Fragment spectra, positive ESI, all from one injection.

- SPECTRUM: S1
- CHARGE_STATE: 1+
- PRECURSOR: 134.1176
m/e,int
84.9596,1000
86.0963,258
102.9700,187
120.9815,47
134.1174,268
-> Ion formula C6H16NO2+; adduct and structure open. Some main peaks are unassigned, so the spectrum may be mixed. tR 1.1 min.

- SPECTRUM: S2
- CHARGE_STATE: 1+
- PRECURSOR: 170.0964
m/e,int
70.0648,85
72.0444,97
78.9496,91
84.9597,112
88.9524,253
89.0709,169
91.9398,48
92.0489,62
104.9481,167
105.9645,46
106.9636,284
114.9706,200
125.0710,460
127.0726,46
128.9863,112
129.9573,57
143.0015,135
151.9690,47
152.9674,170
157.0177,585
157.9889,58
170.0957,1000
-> Tentative composition C12H12N+. Some main peaks are unassigned, so the spectrum may be mixed. tR 1.1 min.

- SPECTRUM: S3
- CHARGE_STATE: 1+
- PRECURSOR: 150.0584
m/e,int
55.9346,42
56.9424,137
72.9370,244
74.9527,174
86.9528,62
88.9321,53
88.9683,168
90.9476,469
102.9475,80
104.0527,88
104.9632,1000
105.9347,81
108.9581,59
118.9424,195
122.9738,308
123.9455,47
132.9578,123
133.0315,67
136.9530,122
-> Ion formula C5H12NO2S+; adduct and structure open. Some main peaks are unassigned, so the spectrum may be mixed. tR 1.1 min.

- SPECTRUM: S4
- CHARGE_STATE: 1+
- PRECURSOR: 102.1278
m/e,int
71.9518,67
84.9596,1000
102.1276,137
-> Tentative composition C6H16N+. Some main peaks are unassigned, so the spectrum may be mixed. tR 1.1 min.

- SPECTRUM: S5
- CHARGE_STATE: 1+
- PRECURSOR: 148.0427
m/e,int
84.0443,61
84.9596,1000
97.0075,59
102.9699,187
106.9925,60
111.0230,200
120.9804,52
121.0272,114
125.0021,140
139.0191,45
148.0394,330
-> Tentative composition C5H10NO2S+. This spectrum alone may not be enough to confirm it. Some main peaks are unassigned, so the spectrum may be mixed. tR 1.1 min.

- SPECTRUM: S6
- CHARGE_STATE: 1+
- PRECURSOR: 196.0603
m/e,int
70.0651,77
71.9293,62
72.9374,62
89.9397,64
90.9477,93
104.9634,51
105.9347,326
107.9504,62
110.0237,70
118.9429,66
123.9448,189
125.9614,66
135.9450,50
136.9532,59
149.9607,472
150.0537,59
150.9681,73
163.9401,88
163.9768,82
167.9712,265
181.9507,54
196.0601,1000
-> Ion formula C9H10NO4+; adduct and structure open. May be an in-source fragment. Some main peaks are unassigned, so the spectrum may be mixed. tR 1.1 min.

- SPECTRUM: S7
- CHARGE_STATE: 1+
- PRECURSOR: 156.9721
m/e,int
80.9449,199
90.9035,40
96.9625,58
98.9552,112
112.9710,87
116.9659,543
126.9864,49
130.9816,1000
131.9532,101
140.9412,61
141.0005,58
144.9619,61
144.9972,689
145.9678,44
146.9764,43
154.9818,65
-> Likely inorganic or metal-containing ion. tR 1.1 min.

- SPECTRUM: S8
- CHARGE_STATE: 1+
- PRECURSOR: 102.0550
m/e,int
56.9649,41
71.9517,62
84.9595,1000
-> Ion formula C4H8NO2+; adduct and structure open. Some main peaks are unassigned, so the spectrum may be mixed. tR 1.1 min.

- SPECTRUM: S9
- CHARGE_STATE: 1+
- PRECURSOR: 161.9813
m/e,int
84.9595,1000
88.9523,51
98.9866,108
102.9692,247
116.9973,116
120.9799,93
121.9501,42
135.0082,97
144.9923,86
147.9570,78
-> Likely inorganic or metal-containing ion. tR 1.1 min.

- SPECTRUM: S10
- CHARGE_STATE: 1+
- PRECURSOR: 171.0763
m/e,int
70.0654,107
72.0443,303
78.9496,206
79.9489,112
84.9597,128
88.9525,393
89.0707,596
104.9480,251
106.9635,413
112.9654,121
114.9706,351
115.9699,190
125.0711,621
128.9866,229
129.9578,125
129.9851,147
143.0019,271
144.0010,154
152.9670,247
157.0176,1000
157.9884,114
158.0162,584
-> Ion formula C7H11N2O3+; adduct and structure open. May be an in-source fragment. Some main peaks are unassigned, so the spectrum may be mixed. tR 1.1 min.

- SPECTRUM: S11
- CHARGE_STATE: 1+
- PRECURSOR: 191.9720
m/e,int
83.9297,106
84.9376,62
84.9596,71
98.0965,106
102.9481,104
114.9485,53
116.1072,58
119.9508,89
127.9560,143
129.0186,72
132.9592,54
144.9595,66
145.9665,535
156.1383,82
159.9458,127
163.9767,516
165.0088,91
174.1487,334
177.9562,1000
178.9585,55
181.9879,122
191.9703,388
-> Likely inorganic or metal-containing ion. tR 1.2 min.

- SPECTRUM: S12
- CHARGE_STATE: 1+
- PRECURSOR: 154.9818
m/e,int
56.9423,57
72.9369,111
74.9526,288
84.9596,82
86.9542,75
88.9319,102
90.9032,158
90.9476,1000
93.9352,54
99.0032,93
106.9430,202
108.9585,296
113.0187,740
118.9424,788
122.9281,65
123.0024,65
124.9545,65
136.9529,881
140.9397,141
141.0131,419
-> Likely inorganic or metal-containing ion. tR 1.2 min.

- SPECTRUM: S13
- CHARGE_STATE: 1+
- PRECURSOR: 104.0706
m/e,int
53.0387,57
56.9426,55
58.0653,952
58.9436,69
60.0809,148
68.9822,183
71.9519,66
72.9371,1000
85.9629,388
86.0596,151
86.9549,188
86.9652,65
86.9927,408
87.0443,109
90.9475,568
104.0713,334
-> Ion C4H10NO2+, likely [M+H]+ of C4H9NO2; structure open. tR 1.2 min.

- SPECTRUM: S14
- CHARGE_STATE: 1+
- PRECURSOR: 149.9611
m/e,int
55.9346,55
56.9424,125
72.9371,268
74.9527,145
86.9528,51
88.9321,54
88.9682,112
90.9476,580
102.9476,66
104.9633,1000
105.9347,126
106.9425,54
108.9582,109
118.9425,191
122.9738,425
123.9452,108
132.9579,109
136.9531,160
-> Likely inorganic or metal-containing ion. tR 1.2 min.

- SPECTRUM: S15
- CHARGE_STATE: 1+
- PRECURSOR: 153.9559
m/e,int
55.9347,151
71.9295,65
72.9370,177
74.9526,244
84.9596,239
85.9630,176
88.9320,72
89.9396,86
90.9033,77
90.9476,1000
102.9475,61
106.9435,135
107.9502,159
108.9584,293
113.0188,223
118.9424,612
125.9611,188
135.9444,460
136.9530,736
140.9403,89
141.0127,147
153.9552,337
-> Likely inorganic or metal-containing ion. tR 1.2 min.

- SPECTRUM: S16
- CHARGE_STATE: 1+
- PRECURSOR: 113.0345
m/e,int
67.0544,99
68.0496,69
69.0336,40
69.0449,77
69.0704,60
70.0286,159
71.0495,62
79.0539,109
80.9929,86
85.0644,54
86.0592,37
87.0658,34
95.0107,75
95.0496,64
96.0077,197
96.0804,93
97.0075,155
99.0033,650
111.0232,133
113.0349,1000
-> Ion C4H5N2O2+, likely [M+H]+ of C4H4N2O2; structure open. tR 1.2 min.

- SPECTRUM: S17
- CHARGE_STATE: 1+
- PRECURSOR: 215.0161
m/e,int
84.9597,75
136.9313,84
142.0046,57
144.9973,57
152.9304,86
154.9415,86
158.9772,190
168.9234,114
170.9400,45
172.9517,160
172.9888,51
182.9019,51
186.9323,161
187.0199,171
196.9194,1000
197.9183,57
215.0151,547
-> Likely inorganic or metal-containing ion. tR 1.3 min.

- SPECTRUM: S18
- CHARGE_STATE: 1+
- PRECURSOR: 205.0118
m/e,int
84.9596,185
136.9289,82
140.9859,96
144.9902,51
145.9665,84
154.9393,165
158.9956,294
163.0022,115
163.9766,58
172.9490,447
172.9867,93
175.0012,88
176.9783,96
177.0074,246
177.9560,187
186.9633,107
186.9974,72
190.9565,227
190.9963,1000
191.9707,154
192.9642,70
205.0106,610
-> Likely inorganic or metal-containing ion. tR 1.3 min.

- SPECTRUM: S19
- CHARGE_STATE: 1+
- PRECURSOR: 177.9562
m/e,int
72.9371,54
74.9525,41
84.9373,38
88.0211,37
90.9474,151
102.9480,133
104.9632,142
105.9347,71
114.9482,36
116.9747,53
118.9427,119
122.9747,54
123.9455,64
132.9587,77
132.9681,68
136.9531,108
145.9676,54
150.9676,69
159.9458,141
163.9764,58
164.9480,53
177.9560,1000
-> Likely inorganic or metal-containing ion. tR 1.3 min.

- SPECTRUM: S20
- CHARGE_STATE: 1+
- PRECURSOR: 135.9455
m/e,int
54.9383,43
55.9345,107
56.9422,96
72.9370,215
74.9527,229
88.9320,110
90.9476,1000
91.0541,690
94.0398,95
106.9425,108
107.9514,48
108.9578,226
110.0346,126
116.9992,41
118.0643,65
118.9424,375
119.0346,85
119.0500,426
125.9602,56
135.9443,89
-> Likely inorganic or metal-containing ion. tR 1.3 min.

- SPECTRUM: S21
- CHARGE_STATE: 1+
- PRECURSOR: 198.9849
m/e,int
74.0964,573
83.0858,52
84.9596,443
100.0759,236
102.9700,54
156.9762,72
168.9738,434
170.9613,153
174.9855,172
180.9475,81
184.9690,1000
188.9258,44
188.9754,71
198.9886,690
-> Likely inorganic or metal-containing ion. tR 1.3 min.

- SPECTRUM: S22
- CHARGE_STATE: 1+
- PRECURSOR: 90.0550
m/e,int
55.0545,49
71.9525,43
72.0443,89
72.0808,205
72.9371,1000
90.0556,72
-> Ion formula C3H8NO2+; adduct and structure open. Some main peaks are unassigned, so the spectrum may be mixed. tR 1.3 min.

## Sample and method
Source: Mus musculus
MS platform: Q Exactive HF
Material: pancreatic islets
Study: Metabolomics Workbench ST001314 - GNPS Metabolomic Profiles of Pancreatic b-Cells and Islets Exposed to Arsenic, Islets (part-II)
